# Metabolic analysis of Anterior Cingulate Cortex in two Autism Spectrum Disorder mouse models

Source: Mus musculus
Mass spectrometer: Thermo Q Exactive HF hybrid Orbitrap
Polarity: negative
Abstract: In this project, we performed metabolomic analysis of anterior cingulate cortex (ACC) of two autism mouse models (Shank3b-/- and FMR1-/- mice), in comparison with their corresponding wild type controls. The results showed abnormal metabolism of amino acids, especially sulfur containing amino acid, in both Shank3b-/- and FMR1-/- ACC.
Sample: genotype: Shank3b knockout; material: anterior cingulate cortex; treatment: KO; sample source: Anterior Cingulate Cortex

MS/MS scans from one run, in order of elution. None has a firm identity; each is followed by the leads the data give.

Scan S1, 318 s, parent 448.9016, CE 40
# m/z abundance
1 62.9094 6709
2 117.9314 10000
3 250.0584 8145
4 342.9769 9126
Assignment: Reads as inorganic or metal-containing ion. Estimated probability 0.65.

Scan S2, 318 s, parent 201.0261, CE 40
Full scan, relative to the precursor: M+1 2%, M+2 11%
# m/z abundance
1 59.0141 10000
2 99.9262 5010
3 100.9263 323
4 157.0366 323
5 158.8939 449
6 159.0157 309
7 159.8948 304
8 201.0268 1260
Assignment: Reads as inorganic or metal-containing ion. This scan alone may not settle the call. Estimated probability 0.78.

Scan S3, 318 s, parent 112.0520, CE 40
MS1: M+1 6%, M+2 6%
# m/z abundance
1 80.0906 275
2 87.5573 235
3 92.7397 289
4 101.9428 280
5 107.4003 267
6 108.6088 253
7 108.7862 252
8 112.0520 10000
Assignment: Tentative composition C4H6N3O-. This scan alone may not settle the call.

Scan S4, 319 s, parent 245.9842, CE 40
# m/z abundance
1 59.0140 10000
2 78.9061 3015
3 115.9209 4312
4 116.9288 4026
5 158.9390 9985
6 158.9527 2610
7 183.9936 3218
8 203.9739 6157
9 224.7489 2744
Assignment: Reads as inorganic or metal-containing ion. Estimated probability 0.80.

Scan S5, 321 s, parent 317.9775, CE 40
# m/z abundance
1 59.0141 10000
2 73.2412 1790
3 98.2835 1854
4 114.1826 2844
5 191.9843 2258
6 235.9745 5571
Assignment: Probably not a sample metabolite as such: salt cluster ion, C6H11NO8PNaK-. This scan alone may not settle the call. Estimated probability 0.83.

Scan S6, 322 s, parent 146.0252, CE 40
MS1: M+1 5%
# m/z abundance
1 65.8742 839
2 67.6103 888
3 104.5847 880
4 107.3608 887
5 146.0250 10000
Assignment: Tentative composition C8H4NO2-. This scan alone may not settle the call.

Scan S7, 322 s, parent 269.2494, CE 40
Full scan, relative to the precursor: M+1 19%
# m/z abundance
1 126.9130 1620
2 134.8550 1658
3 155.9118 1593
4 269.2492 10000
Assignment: Ion formula C17H33O2-; adduct and structure open.

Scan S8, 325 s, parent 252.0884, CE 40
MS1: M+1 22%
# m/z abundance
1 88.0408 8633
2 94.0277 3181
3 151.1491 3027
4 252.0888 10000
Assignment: Tentative composition C12H14NO5-. Estimated probability 0.85.
Chance of each structure for C12H15NO5 [M-H]-: COCC(=O)NC(Cc1ccc(O)cc1)C(=O)O, p=0.24; 1-carboxyethyltyrosine, CC(NC(Cc1ccc(O)cc1)C(=O)O)C(=O)O, p=0.05; something else, p=0.71
Fragment ions: 88.0408 C3H6NO2-; 252.0888 C12H14NO5- precursor

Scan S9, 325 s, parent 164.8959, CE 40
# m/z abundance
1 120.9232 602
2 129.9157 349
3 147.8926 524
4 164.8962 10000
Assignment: Reads as inorganic or metal-containing ion. This scan alone may not settle the call. Estimated probability 0.78.

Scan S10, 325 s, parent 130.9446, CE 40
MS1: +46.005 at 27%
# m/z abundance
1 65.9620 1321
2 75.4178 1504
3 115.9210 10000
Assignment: Reads as inorganic or metal-containing ion. This scan alone may not settle the call. Estimated probability 0.78.

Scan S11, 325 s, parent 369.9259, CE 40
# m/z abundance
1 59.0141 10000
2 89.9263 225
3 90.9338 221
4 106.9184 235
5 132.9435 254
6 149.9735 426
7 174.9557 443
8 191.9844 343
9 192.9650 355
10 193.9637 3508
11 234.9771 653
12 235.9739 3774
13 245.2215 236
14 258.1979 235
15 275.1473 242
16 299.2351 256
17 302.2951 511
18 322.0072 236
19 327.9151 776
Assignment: Reads as inorganic or metal-containing ion. Estimated probability 0.80.

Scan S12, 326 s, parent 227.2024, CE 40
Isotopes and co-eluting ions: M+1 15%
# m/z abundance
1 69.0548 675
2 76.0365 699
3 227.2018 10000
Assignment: Tentative composition C14H27O2-. This scan alone may not settle the call.

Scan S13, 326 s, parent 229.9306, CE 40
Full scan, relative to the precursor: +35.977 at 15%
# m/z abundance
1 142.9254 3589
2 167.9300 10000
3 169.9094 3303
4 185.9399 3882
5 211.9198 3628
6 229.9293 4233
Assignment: Reads as inorganic or metal-containing ion. Estimated probability 0.80.

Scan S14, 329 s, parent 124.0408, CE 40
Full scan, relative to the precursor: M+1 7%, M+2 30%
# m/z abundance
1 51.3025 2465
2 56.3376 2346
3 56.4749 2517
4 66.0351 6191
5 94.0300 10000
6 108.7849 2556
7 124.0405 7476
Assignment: Likely formula C6H7NO2 ([M-H]-, ion C6H6NO2-). Class: Organooxygen compounds. Estimated probability 0.99.
Chance of each structure for C6H7NO2 [M-H]-: 5-(hydroxymethyl)-1H-pyrrole-2-carbaldehyde, O=Cc1ccc(CO)[nH]1, p=0.33; 4-(hydroxymethyl)-1H-pyrrole-2-carbaldehyde, O=Cc1cc(CO)c[nH]1, p=0.11; 3-(hydroxymethyl)-1H-pyrrole-2-carbaldehyde, O=Cc1[nH]ccc1CO, p=0.03; something else, p=0.53
Fragment ions: 66.0351 C4H4N- (C2H2O2 lost); 94.0300 C5H4NO- (CH2O lost); 124.0405 C6H6NO2- precursor

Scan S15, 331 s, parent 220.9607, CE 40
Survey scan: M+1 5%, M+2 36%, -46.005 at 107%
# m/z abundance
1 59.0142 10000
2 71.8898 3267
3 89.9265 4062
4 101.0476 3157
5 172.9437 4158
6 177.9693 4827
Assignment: Reads as inorganic or metal-containing ion. This scan alone may not settle the call. Estimated probability 0.78.

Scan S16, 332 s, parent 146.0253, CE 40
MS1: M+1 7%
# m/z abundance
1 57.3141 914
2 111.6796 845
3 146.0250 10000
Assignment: Ion formula C8H4NO2-; adduct and structure open. This scan alone may not settle the call.

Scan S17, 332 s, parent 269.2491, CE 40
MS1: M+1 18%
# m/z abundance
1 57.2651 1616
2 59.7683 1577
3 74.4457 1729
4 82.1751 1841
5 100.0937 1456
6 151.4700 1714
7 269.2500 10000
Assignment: Tentative composition C17H33O2-. This scan alone may not settle the call.

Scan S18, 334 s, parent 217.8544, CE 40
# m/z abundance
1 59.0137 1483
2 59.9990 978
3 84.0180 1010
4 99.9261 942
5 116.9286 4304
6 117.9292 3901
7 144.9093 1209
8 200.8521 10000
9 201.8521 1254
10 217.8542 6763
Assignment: Reads as inorganic or metal-containing ion. Estimated probability 0.80.

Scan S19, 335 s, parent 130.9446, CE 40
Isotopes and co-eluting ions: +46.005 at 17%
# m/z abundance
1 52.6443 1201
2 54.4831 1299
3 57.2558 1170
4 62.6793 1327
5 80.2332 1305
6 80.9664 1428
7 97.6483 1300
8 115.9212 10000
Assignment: Reads as inorganic or metal-containing ion. This scan alone may not settle the call. Estimated probability 0.78.
